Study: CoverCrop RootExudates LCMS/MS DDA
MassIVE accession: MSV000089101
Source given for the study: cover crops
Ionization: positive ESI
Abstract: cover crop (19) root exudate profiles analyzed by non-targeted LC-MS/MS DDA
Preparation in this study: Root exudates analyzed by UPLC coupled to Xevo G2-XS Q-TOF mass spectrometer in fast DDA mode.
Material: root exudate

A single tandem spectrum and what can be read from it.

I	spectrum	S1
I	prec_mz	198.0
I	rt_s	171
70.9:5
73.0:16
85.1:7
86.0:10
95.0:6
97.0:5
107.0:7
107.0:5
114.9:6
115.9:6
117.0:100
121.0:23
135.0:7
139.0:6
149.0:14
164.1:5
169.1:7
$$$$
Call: Reads as inorganic or metal-containing ion.
